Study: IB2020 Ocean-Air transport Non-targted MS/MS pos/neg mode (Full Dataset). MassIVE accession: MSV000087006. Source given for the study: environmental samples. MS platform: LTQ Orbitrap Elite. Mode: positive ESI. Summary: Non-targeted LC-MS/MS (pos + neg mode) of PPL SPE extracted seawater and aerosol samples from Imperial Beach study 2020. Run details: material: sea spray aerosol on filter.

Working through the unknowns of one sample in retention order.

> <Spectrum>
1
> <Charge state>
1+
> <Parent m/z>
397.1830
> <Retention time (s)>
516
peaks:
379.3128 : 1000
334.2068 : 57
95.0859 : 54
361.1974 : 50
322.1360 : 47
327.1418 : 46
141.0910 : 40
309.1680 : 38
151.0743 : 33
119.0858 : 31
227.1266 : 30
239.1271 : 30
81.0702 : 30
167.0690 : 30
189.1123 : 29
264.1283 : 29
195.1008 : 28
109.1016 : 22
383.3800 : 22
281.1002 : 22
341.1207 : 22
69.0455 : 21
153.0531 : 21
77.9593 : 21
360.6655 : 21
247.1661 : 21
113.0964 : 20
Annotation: Composition C18H30NaO8+; not identified further. This scan alone may not settle the call. Much of the strong signal is not assigned to this ion.

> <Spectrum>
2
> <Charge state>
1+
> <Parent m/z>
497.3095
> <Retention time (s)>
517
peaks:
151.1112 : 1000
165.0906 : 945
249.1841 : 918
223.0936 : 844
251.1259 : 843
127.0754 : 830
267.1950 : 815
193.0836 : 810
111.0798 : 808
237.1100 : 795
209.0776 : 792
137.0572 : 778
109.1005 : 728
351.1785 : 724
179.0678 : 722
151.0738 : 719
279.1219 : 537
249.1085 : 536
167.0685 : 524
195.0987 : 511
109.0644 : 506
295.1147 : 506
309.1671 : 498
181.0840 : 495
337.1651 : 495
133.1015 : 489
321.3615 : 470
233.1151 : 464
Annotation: Ion formula probably C27H45O8+. This scan alone may not settle the call.

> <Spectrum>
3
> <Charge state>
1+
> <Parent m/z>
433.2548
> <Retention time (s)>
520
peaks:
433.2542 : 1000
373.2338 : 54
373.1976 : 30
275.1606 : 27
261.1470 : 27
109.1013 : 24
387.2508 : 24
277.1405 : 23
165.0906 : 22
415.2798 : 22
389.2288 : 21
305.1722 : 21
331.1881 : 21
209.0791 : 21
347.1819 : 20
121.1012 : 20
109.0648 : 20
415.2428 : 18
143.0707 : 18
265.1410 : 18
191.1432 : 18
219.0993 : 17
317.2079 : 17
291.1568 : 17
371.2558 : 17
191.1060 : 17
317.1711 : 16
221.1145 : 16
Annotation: Ion formula probably C23H38NaO6+.
Assigned peaks: 433.2542 C23H38NaO6+ (precursor); 389.2288 C21H34NaO5+ (loss of C2H4O); 373.2338 C21H34NaO4+ (loss of C2H4O2); 373.1976 C20H30NaO5+ (loss of C3H8O); 347.1819 C18H28NaO5+ (loss of C5H10O); 317.2079 C18H30NaO3+ (loss of C5H8O3); 317.1711 C17H26NaO4+ (loss of C6H12O2); 305.1722 C16H26NaO4+ (loss of C7H12O2); 291.1568 C15H24NaO4+ (loss of C8H14O2); 277.1405 C14H22NaO4+ (loss of C9H16O2); 275.1606 C15H24NaO3+ (loss of C8H14O3); 265.1410 C13H22NaO4+ (loss of C10H16O2); 261.1470 C16H21O3+ (loss of C7H17NaO3); 221.1145 C11H18NaO3+; 219.0993 C11H16NaO3+; 191.1432 C13H19O+; 191.1060 C12H15O2+; 165.0906 C10H13O2+; 143.0707 C7H11O3+; 121.1012 C9H13+; 109.1013 C8H13+; 109.0648 C7H9O+

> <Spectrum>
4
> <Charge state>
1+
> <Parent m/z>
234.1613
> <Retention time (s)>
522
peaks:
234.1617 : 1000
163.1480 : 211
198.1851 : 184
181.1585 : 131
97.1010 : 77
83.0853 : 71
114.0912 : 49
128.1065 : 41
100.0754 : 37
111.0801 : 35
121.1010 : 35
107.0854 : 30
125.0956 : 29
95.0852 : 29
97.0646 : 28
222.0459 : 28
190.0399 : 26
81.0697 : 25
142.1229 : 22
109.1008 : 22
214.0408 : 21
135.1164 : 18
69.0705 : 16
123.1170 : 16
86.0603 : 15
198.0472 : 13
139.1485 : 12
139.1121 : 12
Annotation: Ion formula probably C12H25ClNO+.
Assigned peaks: 234.1617 C12H25ClNO+ (precursor); 198.1851 C12H24NO+ (loss of HCl); 142.1229 C8H16NO+ (loss of C4H9Cl); 139.1485 C10H19+ (loss of C2H6ClNO); 128.1065 C7H14NO+ (loss of C5H11Cl); 125.0956 C8H13O+ (loss of C4H12ClN); 123.1170 C9H15+ (loss of C3H10ClNO); 121.1010 C9H13+ (loss of C3H12ClNO); 114.0912 C6H12NO+ (loss of C6H13Cl); 111.0801 C7H11O+ (loss of C5H14ClN); 109.1008 C8H13+ (loss of C4H12ClNO); 107.0854 C8H11+ (loss of C4H14ClNO); 100.0754 C5H10NO+ (loss of C7H15Cl); 97.1010 C7H13+ (loss of C5H12ClNO); 97.0646 C6H9O+ (loss of C6H16ClN); 95.0852 C7H11+ (loss of C5H14ClNO); 86.0603 C4H8NO+ (loss of C8H17Cl); 83.0853 C6H11+ (loss of C6H14ClNO); 81.0697 C6H9+ (loss of C6H16ClNO); 69.0705 C5H9+ (loss of C7H16ClNO)

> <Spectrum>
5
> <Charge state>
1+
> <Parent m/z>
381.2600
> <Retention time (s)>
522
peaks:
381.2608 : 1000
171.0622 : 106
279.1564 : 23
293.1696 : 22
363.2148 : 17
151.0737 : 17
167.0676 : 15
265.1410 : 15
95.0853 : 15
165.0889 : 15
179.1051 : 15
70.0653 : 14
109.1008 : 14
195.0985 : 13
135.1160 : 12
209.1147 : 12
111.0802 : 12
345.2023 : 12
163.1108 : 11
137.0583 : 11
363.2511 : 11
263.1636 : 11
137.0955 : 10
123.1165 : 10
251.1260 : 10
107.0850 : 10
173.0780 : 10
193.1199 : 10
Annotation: Fragments with one fitting formula: 163.1108 C11H15O+, 137.0955 C9H13O+, 135.1160 C10H15+, 123.1165 C9H15+, 111.0802 C7H11O+, 109.1008 C8H13+, 107.0850 C8H11+, 95.0853 C7H11+, 70.0653 C4H8N+.

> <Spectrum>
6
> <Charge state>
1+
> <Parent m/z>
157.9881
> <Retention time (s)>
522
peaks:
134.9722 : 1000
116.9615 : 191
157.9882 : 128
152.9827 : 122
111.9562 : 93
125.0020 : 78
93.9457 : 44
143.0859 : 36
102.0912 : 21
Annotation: Likely inorganic or metal-containing ion.

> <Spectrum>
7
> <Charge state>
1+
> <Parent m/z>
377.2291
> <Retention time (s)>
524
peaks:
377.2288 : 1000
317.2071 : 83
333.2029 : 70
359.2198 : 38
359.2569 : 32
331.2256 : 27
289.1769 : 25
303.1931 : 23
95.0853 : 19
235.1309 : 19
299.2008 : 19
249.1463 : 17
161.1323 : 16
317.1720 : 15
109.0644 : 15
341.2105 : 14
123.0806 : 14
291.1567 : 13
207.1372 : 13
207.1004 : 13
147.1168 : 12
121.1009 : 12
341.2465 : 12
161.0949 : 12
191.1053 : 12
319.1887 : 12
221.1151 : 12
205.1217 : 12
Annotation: C20H34NaO5+; most likely C20H34O5 as [M+Na]+. No structure assigned.
Assigned peaks: 377.2288 C20H34NaO5+ (precursor); 333.2029 C18H30NaO4+ (loss of C2H4O); 317.2071 C18H30NaO3+ (loss of C2H4O2); 317.1720 C17H26NaO4+ (loss of C3H8O); 303.1931 C17H28NaO3+ (loss of C3H6O2); 291.1567 C15H24NaO4+ (loss of C5H10O); 289.1769 C16H26NaO3+ (loss of C4H8O2); 249.1463 C13H22NaO3+ (loss of C7H12O2); 221.1151 C11H18NaO3+ (loss of C9H16O2); 207.1372 C13H19O2+ (loss of C7H15NaO3); 207.1004 C12H15O3+ (loss of C8H19NaO2); 205.1217 C13H17O2+ (loss of C7H17NaO3); 191.1053 C12H15O2+ (loss of C8H19NaO3); 161.1323 C12H17+; 161.0949 C11H13O+; 147.1168 C11H15+; 123.0806 C8H11O+; 121.1009 C9H13+; 109.0644 C7H9O+; 95.0853 C7H11+
Chance of each structure for C20H34O5 [M+Na]+: alprostadil, CCCCCC(O)C=CC1C(O)CC(=O)C1CCCCCCC(=O)O 0.13; 5-F2c-IsoP, CCCCCC=CCC1C(O)CC(O)C1C=CC(O)CCCC(=O)O 0.05; something else 0.82

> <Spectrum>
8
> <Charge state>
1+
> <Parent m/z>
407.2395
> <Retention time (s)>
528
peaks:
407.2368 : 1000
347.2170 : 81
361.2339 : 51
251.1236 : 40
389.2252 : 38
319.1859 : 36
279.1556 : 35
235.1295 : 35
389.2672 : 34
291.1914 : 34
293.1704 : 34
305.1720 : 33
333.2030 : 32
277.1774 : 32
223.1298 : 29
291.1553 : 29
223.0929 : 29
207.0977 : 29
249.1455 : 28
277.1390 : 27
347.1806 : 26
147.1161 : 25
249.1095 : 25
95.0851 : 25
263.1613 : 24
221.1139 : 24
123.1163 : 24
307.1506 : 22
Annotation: Ion formula probably C21H36NaO6+.
Assigned peaks: 407.2368 C21H36NaO6+ (precursor); 361.2339 C20H34NaO4+ (loss of CH2O2); 333.2030 C18H30NaO4+ (loss of C3H6O2); 307.1506 C15H24NaO5+ (loss of C6H12O); 305.1720 C16H26NaO4+ (loss of C5H10O2); 291.1914 C16H28NaO3+ (loss of C5H8O3); 291.1553 C15H24NaO4+ (loss of C6H12O2); 279.1556 C14H24NaO4+ (loss of C7H12O2); 277.1774 C15H26NaO3+ (loss of C6H10O3); 263.1613 C14H24NaO3+ (loss of C7H12O3); 249.1455 C13H22NaO3+ (loss of C8H14O3); 249.1095 C12H18NaO4+ (loss of C9H18O2); 235.1295 C12H20NaO3+ (loss of C9H16O3); 223.1298 C11H20NaO3+ (loss of C10H16O3); 223.0929 C10H16NaO4+ (loss of C11H20O2); 221.1139 C11H18NaO3+ (loss of C10H18O3); 207.0977 C10H16NaO3+; 147.1161 C11H15+; 123.1163 C9H15+; 95.0851 C7H11+

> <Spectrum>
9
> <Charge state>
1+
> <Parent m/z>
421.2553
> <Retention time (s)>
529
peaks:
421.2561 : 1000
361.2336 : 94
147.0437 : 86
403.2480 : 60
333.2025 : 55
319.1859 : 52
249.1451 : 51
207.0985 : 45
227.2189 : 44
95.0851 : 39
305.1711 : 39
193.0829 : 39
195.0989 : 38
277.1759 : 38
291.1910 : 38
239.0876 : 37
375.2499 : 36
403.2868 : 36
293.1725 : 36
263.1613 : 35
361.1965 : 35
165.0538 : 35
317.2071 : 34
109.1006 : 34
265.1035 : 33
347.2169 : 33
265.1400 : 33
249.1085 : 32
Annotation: Ion formula probably C22H38NaO6+.
Assigned peaks: 421.2561 C22H38NaO6+ (precursor); 375.2499 C21H36NaO4+ (loss of CH2O2); 361.2336 C20H34NaO4+ (loss of C2H4O2); 361.1965 C19H30NaO5+ (loss of C3H8O); 333.2025 C18H30NaO4+ (loss of C4H8O2); 317.2071 C18H30NaO3+ (loss of C4H8O3); 305.1711 C16H26NaO4+ (loss of C6H12O2); 277.1759 C15H26NaO3+ (loss of C7H12O3); 265.1400 C13H22NaO4+ (loss of C9H16O2); 265.1035 C12H18NaO5+ (loss of C10H20O); 263.1613 C14H24NaO3+ (loss of C8H14O3); 249.1451 C13H22NaO3+ (loss of C9H16O3); 249.1085 C12H18NaO4+ (loss of C10H20O2); 239.0876 C10H16NaO5+ (loss of C12H22O); 207.0985 C10H16NaO3+; 195.0989 C9H16NaO3+; 193.0829 C9H14NaO3+; 165.0538 C9H9O3+; 147.0437 C9H7O2+; 109.1006 C8H13+; 95.0851 C7H11+

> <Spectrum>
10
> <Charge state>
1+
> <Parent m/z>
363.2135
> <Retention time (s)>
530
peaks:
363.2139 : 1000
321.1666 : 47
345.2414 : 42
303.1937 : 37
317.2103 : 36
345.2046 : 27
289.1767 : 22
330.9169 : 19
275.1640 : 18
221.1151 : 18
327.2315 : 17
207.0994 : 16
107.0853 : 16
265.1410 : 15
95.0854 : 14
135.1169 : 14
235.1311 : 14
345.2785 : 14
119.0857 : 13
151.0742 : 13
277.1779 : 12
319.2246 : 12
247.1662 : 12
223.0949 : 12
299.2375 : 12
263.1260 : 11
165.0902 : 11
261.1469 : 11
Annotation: Ion formula probably C19H32NaO5+.
Assigned peaks: 363.2139 C19H32NaO5+ (precursor); 321.1666 C16H26NaO5+ (loss of C3H6); 303.1937 C19H27O3+ (loss of H5NaO2); 289.1767 C16H26NaO3+ (loss of C3H6O2); 275.1640 C17H23O3+ (loss of C2H9NaO2); 265.1410 C13H22NaO4+ (loss of C6H10O); 261.1469 C16H21O3+ (loss of C3H11NaO2); 247.1662 C14H24NaO2+ (loss of C5H8O3); 223.0949 C12H15O4+ (loss of C7H17NaO); 221.1151 C11H18NaO3+ (loss of C8H14O2); 207.0994 C10H16NaO3+ (loss of C9H16O2); 165.0902 C10H13O2+ (loss of C9H19NaO3); 151.0742 C9H11O2+; 135.1169 C10H15+; 119.0857 C9H11+; 107.0853 C8H11+; 95.0854 C7H11+

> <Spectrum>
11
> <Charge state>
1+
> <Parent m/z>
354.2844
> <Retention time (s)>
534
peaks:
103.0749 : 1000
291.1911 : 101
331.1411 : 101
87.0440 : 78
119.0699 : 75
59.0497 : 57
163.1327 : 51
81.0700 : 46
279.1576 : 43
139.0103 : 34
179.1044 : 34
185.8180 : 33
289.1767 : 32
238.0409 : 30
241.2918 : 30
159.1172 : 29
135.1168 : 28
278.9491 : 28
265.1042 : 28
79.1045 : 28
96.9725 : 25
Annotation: Ion formula probably C17H40NO6+.
Assigned peaks: 163.1327 C8H19O3+ (loss of C9H21NO3); 119.0699 C5H11O3+; 103.0749 C5H11O2+; 87.0440 C4H7O2+; 81.0700 C6H9+; 59.0497 C3H7O+
Chance of each structure for C17H36O6 [M+NH4]+: CCCCOCCOCCOCOCCOCCOCCCC 0.18; CCCCCCOCCOCCOCCOCCOCCOC 0.04; something else 0.78

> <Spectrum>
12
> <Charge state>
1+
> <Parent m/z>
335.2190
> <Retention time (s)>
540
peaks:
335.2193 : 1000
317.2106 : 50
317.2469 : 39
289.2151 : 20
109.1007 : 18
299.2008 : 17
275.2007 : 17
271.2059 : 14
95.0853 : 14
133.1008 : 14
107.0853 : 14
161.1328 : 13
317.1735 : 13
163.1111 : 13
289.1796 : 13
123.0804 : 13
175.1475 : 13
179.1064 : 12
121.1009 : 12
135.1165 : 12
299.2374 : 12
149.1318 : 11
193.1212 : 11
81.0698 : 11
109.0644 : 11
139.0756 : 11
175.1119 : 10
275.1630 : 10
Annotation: Ion formula probably C18H32NaO4+. This scan alone may not settle the call.
Assigned peaks: 335.2193 C18H32NaO4+ (precursor); 275.2007 C18H27O2+ (loss of H5NaO2); 193.1212 C12H17O2+ (loss of C6H15NaO2); 179.1064 C11H15O2+ (loss of C7H17NaO2); 175.1475 C13H19+ (loss of C5H13NaO4); 175.1119 C12H15O+ (loss of C6H17NaO3); 163.1111 C11H15O+ (loss of C7H17NaO3); 161.1328 C12H17+ (loss of C6H15NaO4); 149.1318 C11H17+ (loss of C7H15NaO4); 139.0756 C8H11O2+ (loss of C10H21NaO2); 135.1165 C10H15+; 133.1008 C10H13+; 123.0804 C8H11O+; 121.1009 C9H13+; 109.1007 C8H13+; 109.0644 C7H9O+; 107.0853 C8H11+; 95.0853 C7H11+; 81.0698 C6H9+

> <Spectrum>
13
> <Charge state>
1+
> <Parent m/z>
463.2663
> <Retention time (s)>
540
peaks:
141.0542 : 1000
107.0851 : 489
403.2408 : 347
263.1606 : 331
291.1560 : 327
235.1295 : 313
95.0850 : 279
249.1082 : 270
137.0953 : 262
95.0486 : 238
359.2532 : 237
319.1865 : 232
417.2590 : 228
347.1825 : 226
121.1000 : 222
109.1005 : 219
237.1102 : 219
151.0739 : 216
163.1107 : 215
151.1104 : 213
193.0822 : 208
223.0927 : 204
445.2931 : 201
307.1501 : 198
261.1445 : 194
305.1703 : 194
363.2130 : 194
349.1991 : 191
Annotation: Fragments with one fitting formula: 141.0542 C7H9O3+, 137.0953 C9H13O+, 109.1005 C8H13+, 107.0851 C8H11+, 95.0850 C7H11+, 95.0486 C6H7O+.

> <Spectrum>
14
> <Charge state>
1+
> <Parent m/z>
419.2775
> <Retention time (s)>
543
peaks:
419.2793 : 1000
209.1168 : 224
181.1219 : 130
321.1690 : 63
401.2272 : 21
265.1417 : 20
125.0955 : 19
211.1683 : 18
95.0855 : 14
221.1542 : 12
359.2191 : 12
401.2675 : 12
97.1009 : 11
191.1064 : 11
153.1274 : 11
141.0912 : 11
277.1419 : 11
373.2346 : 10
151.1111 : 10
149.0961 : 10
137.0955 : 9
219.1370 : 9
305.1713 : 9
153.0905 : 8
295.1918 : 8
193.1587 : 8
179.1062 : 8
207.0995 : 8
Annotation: [M+H]+ of C25H38O5; probably smenopyrone, CCc1oc(C(C)C(O)C(C)C2=C(C)C(=O)C(C)C(C(C)CC)O2)c(C)c(=O)c1C or a near isomer. Class: Prenol lipids.
Assigned peaks: 419.2793 C25H39O5+ (precursor); 401.2675 C25H37O4+ (loss of H2O); 321.1690 C18H25O5+ (loss of C7H14); 277.1419 C16H21O4+ (loss of C9H18O); 211.1683 C13H23O2+; 209.1168 C12H17O3+; 191.1064 C12H15O2+; 181.1219 C11H17O2+; 153.1274 C10H17O+; 151.1111 C10H15O+; 149.0961 C10H13O+; 141.0912 C8H13O2+; 137.0955 C9H13O+; 125.0955 C8H13O+; 97.1009 C7H13+; 95.0855 C7H11+
Chance of each structure for C25H38O5 [M+H]+: smenopyrone, CCc1oc(C(C)C(O)C(C)C2=C(C)C(=O)C(C)C(C(C)CC)O2)c(C)c(=O)c1C 0.38; something else 0.62

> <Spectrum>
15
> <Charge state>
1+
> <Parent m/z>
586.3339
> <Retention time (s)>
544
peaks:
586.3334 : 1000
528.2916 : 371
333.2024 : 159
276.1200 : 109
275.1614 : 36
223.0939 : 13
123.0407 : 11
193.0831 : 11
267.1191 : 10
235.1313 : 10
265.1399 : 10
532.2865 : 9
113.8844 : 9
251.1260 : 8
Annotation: Ion formula probably C31H49NNaO8+.
Assigned peaks: 586.3334 C31H49NNaO8+ (precursor); 528.2916 C28H43NNaO7+ (loss of C3H6O); 333.2024 C18H30NaO4+; 276.1200 C13H19NNaO4+; 275.1614 C15H24NaO3+

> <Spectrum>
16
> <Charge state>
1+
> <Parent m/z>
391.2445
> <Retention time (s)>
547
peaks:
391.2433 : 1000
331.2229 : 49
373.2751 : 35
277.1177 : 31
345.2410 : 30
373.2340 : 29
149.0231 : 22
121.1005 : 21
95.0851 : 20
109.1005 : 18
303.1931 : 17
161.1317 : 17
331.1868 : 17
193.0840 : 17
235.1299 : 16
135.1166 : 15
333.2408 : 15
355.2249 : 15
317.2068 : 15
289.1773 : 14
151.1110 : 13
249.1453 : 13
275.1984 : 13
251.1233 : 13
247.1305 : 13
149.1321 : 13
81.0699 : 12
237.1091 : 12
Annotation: Ion formula probably C21H36NaO5+.
Assigned peaks: 391.2433 C21H36NaO5+ (precursor); 373.2340 C21H34NaO4+ (loss of H2O); 333.2408 C21H33O3+ (loss of H3NaO2); 331.2229 C19H32NaO3+ (loss of C2H4O2); 331.1868 C18H28NaO4+ (loss of C3H8O); 317.2068 C18H30NaO3+ (loss of C3H6O2); 303.1931 C17H28NaO3+ (loss of C4H8O2); 289.1773 C16H26NaO3+ (loss of C5H10O2); 249.1453 C13H22NaO3+ (loss of C8H14O2); 247.1305 C13H20NaO3+ (loss of C8H16O2); 237.1091 C11H18NaO4+ (loss of C10H18O); 235.1299 C12H20NaO3+ (loss of C9H16O2); 161.1317 C12H17+; 151.1110 C10H15O+; 149.1321 C11H17+; 149.0231 C8H5O3+; 135.1166 C10H15+; 121.1005 C9H13+; 109.1005 C8H13+; 95.0851 C7H11+; 81.0699 C6H9+
Chance of each structure for C21H36O5 [M+Na]+: Beta-Cortol, CC12CCC(O)CC1CCC1C2C(O)CC2(C)C1CCC2(O)C(O)CO 0.10; something else 0.90

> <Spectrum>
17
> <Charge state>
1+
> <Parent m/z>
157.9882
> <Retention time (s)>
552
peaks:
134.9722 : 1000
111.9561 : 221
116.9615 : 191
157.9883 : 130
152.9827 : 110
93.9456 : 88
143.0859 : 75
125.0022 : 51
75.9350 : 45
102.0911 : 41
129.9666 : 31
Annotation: Likely inorganic or metal-containing ion.

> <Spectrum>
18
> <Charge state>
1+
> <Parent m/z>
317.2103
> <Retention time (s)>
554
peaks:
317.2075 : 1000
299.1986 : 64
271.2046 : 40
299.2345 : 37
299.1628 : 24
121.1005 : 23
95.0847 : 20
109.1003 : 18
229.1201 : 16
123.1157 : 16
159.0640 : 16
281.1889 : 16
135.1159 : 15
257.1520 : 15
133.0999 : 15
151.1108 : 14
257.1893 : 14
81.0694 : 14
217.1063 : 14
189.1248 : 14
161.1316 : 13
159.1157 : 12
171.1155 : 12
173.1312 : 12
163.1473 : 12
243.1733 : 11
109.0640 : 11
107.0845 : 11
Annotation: Precursor loses H2O to 299.1986, 2 H2O to 281.1889, CH2O2 to 271.2046, C2H4O2 to 257.1893. Fragments with one fitting formula: 163.1473 C12H19+, 161.1316 C12H17+, 121.1005 C9H13+, 109.0640 C7H9O+, 81.0694 C6H9+.

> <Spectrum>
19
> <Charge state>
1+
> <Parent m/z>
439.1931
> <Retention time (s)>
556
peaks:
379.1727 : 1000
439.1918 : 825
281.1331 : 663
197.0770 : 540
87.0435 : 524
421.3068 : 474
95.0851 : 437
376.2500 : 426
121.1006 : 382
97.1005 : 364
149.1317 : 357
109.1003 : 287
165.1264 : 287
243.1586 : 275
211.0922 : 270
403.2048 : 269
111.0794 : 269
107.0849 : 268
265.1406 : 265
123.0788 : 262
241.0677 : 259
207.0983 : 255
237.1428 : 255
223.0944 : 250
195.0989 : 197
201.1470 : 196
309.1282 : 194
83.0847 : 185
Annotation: C20H32NaO9+; most likely C20H32O9 as [M+Na]+. No structure assigned. This scan alone may not settle the call.
Assigned peaks: 439.1918 C20H32NaO9+ (precursor); 379.1727 C18H28NaO7+ (loss of C2H4O2); 265.1406 C13H22NaO4+ (loss of C7H10O5); 243.1586 C13H23O4+ (loss of C7H9NaO5); 241.0677 C9H14NaO6+ (loss of C11H18O3); 223.0944 C10H16NaO4+; 207.0983 C10H16NaO3+; 201.1470 C11H21O3+; 197.0770 C8H14NaO4+; 195.0989 C9H16NaO3+; 165.1264 C11H17O+; 149.1317 C11H17+; 121.1006 C9H13+; 111.0794 C7H11O+; 109.1003 C8H13+; 107.0849 C8H11+; 97.1005 C7H13+; 95.0851 C7H11+; 87.0435 C4H7O2+; 83.0847 C6H11+
